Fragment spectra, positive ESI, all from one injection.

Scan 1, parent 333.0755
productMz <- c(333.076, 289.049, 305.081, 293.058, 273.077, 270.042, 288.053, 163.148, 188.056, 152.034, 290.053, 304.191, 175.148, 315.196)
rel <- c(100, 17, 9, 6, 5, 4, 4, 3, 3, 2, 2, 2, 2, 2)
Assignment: Ion C20H13O5+, likely [M+H]+ of C20H12O5; structure open. Retention 5.4 min.

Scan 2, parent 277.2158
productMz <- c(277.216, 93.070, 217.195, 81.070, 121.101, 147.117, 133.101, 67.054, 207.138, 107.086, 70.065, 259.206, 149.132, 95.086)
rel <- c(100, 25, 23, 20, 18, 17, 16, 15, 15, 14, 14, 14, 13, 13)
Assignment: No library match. No confident formula. Precursor loses H2O to 259.206, C2H4O2 to 217.195. By mass alone: 149.132 C11H17+, 147.117 C11H15+, 133.101 C10H13+, 121.101 C9H13+, 107.086 C8H11+, 95.086 C7H11+, 93.070 C7H9+, 81.070 C6H9+, 70.065 C4H8N+, 67.054 C5H7+. Often a marker: 70.065 (proline immonium); isomers are possible. Retention 5.4 min.

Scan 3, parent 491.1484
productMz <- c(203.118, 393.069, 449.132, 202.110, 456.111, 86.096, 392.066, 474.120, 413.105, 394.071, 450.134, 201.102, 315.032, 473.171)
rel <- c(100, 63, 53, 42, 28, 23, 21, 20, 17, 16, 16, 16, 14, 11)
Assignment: Likely metal adduct ion. (p = 0.55). Retention 5.4 min.

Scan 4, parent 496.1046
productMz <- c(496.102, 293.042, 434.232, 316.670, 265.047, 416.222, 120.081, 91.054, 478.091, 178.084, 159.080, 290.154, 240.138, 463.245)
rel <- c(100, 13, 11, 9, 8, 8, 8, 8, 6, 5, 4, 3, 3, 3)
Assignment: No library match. No confident formula. By mass alone: 120.081 C8H10N+, 91.054 C7H7+. Often a marker: 120.081 (phenylalanine immonium), 91.054 (benzyl or tropylium); isomers are possible. Retention 5.4 min.

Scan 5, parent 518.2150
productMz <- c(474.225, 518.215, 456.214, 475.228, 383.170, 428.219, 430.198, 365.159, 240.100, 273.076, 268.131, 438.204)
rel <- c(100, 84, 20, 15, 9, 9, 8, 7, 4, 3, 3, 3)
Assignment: Ion C28H33NNaO7+, likely [M+Na]+ of C28H33NO7; structure open. Class: Cytochalasans. (p = 0.98). Retention 5.4 min.
Assigned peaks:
m/z 365.159 C19H25O7+
m/z 428.219 C26H31NNaO3+ (loss of C2H2O4)
m/z 430.198 C25H29NNaO4+ (loss of C3H4O3)
m/z 456.214 C27H31NNaO4+ (loss of CH2O3)
m/z 474.225 C27H33NNaO5+ (loss of CO2)
m/z 518.215 C28H33NNaO7+ precursor
Chance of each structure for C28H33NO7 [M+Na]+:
Cytochalasine, CC1CC=CC2C3OC3(C)C(C)C3C(Cc4ccccc4)NC(=O)C23OC(=O)OC=CC(C)(O)C1=O, p=0.30
CC1=C2C(Cc3ccccc3)NC(=O)C23OC(=O)OC=CC(C)(O)C(=O)C(C)CC=CC3C(O)C1C, p=0.24
something else, p=0.46

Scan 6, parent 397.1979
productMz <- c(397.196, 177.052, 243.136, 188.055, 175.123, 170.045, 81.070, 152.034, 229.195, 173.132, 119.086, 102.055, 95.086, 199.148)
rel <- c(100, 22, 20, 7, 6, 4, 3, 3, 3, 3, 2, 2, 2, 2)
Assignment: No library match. No confident formula. By mass alone: 173.132 C13H17+, 170.045 C7H8NO4+, 119.086 C9H11+, 102.055 C4H8NO2+, 95.086 C7H11+, 81.070 C6H9+. Retention 5.4 min.

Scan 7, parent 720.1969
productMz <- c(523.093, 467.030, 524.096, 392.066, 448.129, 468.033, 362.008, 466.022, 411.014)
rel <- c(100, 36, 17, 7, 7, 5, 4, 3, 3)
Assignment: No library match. No confident formula. Retention 5.4 min.

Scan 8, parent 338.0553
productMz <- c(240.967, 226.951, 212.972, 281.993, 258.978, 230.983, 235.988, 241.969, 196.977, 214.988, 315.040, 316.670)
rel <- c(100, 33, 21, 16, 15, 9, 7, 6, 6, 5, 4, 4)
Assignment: Likely inorganic or metal-containing ion. (p = 0.80). Retention 5.5 min.

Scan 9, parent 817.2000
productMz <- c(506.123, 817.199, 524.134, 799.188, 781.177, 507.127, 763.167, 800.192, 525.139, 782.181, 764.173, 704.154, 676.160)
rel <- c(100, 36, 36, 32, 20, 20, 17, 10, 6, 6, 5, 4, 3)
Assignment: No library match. No confident formula. Precursor loses H2O to 799.188, 2 H2O to 781.177, 3 H2O to 763.167. Retention 5.5 min.

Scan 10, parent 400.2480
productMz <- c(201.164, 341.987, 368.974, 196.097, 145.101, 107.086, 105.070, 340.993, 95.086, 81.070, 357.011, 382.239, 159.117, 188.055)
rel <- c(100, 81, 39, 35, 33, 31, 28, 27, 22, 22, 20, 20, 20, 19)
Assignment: Likely Altersetin, CC=CC=CC1C=CC2CC(C)CCC2C1(C)C(O)=C1C(=O)NC(C(C)O)C1=O (C24H33NO4, [M+H]+). (p = 0.74). Retention 5.5 min.
Assigned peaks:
m/z 81.070 C6H9+
m/z 95.086 C7H11+
m/z 105.070 C8H9+
m/z 107.086 C8H11+
m/z 145.101 C11H13+
m/z 159.117 C12H15+
m/z 196.097 C10H14NO3+
m/z 201.164 C15H21+
Chance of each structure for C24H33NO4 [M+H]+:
Altersetin, CC=CC=CC1C=CC2CC(C)CCC2C1(C)C(O)=C1C(=O)NC(C(C)O)C1=O, p=0.74
CC=CC=CC1C=CC2CC(C)CCC2C1(C)C(O)=C1C(=O)C(CO)N(C)C1=O, p=0.10
something else, p=0.16

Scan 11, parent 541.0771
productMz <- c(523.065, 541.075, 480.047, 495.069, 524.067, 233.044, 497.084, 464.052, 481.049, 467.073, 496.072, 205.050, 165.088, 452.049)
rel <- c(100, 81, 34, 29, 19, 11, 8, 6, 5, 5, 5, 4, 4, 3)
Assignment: Ion C29H17O11+, likely [M+H]+ of C29H16O11; structure open. (p = 0.80). Retention 5.5 min.
Assigned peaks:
m/z 523.065 C29H15O10+ (loss of H2O)
m/z 541.075 C29H17O11+ precursor

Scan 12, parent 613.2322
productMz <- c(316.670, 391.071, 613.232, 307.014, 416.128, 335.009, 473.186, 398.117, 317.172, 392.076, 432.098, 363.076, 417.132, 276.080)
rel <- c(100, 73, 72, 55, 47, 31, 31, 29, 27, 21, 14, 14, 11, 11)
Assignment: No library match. No confident formula. Retention 5.5 min.

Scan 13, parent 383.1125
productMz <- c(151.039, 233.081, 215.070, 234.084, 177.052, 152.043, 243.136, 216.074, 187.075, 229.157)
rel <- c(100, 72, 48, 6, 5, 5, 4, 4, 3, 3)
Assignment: [M+H]+ of C21H18O7; best candidate, uncertain: mitorubrin, CC=CC1=CC2=CC(=O)C(C)(OC(=O)c3c(C)cc(O)cc3O)C(=O)C2=CO1. (p = 0.56). Retention 5.5 min.
Assigned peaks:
m/z 151.039 C8H7O3+
m/z 215.070 C13H11O3+
m/z 233.081 C13H13O4+
Chance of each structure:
mitorubrin, CC=CC1=CC2=CC(=O)C(C)(OC(=O)c3c(C)cc(O)cc3O)C(=O)C2=CO1 as [M+H]+, p=0.56
Purpurquinone C, CC=CC1=CC2=CC(=O)C(C)(OC(=O)c3c(C)cc(O)cc3O)C(=O)C2(O)CO1 as [M+H-H2O]+, p=0.03
Talaraculone F, Cc1cc(O)cc(O)c1C(=O)OC1C2=COC(C=CCO)=CC2=CC(=O)C1(C)O as [M+H-H2O]+, p=0.03
something else, p=0.38

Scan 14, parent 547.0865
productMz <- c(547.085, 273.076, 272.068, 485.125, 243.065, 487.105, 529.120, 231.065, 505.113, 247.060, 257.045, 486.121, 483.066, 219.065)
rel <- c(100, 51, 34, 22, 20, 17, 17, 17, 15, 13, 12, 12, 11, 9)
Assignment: Ion C28H19O12+, likely [M+H]+ of C28H18O12; structure open. Retention 5.5 min.

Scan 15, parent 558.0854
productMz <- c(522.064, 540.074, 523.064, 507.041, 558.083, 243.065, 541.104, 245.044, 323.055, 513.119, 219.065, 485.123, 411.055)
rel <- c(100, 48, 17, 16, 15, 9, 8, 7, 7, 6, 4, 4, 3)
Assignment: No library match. Ranked ion formulas (unconfirmed): C23H21NNaO14+, score 0.46; C18H25NO17P+, score 0.38; C29H20NO9S+, score 0.14. Precursor loses H2O to 540.074, 2 H2O to 522.064. Retention 5.5 min.

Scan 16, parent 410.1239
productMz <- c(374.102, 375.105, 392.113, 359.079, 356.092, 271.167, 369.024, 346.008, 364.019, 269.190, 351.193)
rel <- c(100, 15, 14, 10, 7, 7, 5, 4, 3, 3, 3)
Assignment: Ion C22H20NO7+, likely [M+H]+ of C22H19NO7; structure open. (p = 0.85). Retention 5.5 min.
Assigned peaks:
m/z 356.092 C22H14NO4+ (loss of 3 H2O)
m/z 374.102 C22H16NO5+ (loss of 2 H2O)
m/z 392.113 C22H18NO6+ (loss of H2O)

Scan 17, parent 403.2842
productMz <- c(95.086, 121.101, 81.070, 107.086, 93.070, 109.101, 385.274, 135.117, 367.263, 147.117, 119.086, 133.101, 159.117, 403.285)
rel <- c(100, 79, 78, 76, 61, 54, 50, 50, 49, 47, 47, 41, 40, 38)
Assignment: [M+H]+ of C25H38O4; best candidate, uncertain: terpestacin, CC1=CCC2(C)C(=O)C(O)=C(C(C)CO)C2CC=C(C)C(O)CCC(C)=CCC1. (p = 0.51). Retention 5.5 min.
Assigned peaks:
m/z 81.070 C6H9+
m/z 93.070 C7H9+
m/z 95.086 C7H11+
m/z 107.086 C8H11+
m/z 109.101 C8H13+
m/z 119.086 C9H11+
m/z 121.101 C9H13+
m/z 133.101 C10H13+
m/z 135.117 C10H15+
m/z 147.117 C11H15+
m/z 159.117 C12H15+
m/z 367.263 C25H35O2+ (loss of 2 H2O)
m/z 385.274 C25H37O3+ (loss of H2O)
m/z 403.285 C25H39O4+ precursor
Chance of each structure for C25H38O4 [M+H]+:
terpestacin, CC1=CCC2(C)C(=O)C(O)=C(C(C)CO)C2CC=C(C)C(O)CCC(C)=CCC1, p=0.51
something else, p=0.49

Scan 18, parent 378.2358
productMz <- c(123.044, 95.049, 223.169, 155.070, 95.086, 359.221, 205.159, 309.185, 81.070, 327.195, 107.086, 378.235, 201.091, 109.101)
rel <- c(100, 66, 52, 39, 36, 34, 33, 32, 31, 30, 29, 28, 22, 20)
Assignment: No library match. No confident formula. By mass alone: 155.070 C8H11O3+, 123.044 C7H7O2+, 109.101 C8H13+, 107.086 C8H11+, 95.086 C7H11+, 95.049 C6H7O+, 81.070 C6H9+. Retention 5.5 min.

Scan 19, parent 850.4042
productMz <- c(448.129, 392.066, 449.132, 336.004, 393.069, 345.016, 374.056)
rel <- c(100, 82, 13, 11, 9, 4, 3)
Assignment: Tentative composition C46H60NO14+. Another ion of the same compound would help confirm this. Retention 5.5 min.

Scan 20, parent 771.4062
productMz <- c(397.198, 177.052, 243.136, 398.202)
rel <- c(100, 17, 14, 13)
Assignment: Tentative composition C44H60NaO10+. (p = 0.66). Retention 5.6 min.
Assigned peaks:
m/z 177.052 C8H10NaO3+
m/z 243.136 C14H20NaO2+
m/z 397.198 C22H30NaO5+

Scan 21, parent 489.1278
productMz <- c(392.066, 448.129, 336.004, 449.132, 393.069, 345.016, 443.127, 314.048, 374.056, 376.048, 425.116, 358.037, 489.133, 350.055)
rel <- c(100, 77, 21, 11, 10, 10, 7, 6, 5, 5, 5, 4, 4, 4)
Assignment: Ion C23H27ClNaO8+, likely [M+Na]+ of C23H27ClO8; structure open. Another ion of the same compound would help confirm this. (p = 0.76). Retention 5.6 min.
Assigned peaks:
m/z 336.004 C15H9ClO7+•
m/z 392.066 C19H17ClO7+•
m/z 448.129 C23H25ClO7+•
m/z 489.133 C23H27ClNaO8+ precursor

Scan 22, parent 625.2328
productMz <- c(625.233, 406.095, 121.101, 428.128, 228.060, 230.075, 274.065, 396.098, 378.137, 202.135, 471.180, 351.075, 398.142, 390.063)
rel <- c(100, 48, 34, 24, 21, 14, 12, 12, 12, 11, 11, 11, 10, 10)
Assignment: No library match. No confident formula. By mass alone: 121.101 C9H13+. Retention 5.6 min.

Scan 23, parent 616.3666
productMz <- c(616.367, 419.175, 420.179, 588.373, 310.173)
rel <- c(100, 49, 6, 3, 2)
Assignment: Tentative composition C30H51N5NaO7+. A better scan would help confirm this. Retention 5.6 min.

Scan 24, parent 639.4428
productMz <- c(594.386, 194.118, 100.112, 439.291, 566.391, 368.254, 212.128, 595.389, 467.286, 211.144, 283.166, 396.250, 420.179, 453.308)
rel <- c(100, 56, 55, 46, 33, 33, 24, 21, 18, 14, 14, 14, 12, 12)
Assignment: Tentative composition C32H59N6O7+. Another ion of the same compound would help confirm this. (p = 0.52). Retention 5.6 min.
Assigned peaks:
m/z 100.112 C6H14N+
m/z 194.118 C11H16NO2+
m/z 211.144 C11H19N2O2+
m/z 212.128 C11H18NO3+
m/z 368.254 C19H34N3O4+
m/z 396.250 C20H34N3O5+
m/z 439.291 C22H39N4O5+
m/z 453.308 C23H41N4O5+
m/z 467.286 C23H39N4O6+
m/z 566.391 C29H52N5O6+ (loss of C3H7NO)
m/z 594.386 C30H52N5O7+ (loss of C2H7N)

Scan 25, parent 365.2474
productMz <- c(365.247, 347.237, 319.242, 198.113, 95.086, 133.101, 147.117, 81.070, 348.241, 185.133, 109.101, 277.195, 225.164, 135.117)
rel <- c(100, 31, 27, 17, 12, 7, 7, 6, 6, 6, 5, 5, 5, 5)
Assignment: Tentative composition C25H33O2+. (p = 0.56). Retention 5.6 min.
Assigned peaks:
m/z 81.070 C6H9+
m/z 95.086 C7H11+
m/z 109.101 C8H13+
m/z 133.101 C10H13+
m/z 135.117 C10H15+
m/z 147.117 C11H15+
m/z 185.133 C14H17+
m/z 225.164 C17H21+
m/z 277.195 C21H25+ (loss of C4H8O2)
m/z 319.242 C24H31+ (loss of CH2O2)
m/z 347.237 C25H31O+ (loss of H2O)
m/z 365.247 C25H33O2+ precursor

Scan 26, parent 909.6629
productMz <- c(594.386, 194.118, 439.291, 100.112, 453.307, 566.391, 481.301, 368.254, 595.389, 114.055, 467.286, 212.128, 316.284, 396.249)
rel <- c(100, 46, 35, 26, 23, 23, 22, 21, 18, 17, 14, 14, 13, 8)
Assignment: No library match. No confident formula. By mass alone: 114.055 C5H8NO2+, 100.112 C6H14N+. Retention 5.6 min.

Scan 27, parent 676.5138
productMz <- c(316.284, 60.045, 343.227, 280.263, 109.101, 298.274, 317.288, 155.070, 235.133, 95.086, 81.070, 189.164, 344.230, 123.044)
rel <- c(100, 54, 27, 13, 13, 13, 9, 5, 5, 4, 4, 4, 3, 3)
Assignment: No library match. Ranked ion formulas (unconfirmed): C40H70NO7+, score 0.84. The first would be C40H69NO7 as [M+H]+. If C40H70NO7+: assigned ions: 343.227 C22H31O3+, 316.284 C18H38NO3+, 298.274 C18H36NO2+, 280.263 C18H34NO+, 235.133 C14H19O3+, 155.070 C8H11O3+, 109.101 C8H13+, 60.045 C2H6NO+. Retention 5.6 min.

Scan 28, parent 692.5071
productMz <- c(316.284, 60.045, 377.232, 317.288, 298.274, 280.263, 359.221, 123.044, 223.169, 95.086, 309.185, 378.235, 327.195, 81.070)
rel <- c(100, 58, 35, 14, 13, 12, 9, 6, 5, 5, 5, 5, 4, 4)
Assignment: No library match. Ranked ion formulas (unconfirmed): C38H71NNaO8+, score 0.26. By mass alone: 123.044 C7H7O2+, 95.086 C7H11+, 60.045 C2H6NO+. Retention 5.6 min.

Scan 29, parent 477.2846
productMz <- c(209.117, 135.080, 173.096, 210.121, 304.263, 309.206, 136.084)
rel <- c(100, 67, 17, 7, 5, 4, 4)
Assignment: Likely CCCCOCCOCC(O)COc1ccc(C(C)(C)c2ccc(OCC(O)CO)cc2)cc1 (C27H40O7, [M+H]+). Class: Benzene and substituted derivatives. (p = 0.74). Retention 5.6 min.
Assigned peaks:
m/z 135.080 C9H11O+
m/z 173.096 C12H13O+
m/z 209.117 C12H17O3+ (*C(C)(C)c1ccc(OCC(O)CO)cc1)
Chance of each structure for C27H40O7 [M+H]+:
CCCCOCCOCC(O)COc1ccc(C(C)(C)c2ccc(OCC(O)CO)cc2)cc1, p=0.74
something else, p=0.26

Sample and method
Sample origin: Alternaria
Instrument: Q Exactive
Time: 3 weeks
Extract: ethyl acetate
Material: fungal culture extract
Method: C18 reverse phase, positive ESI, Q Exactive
Title: Chemical and Genetic Fungal Diversity
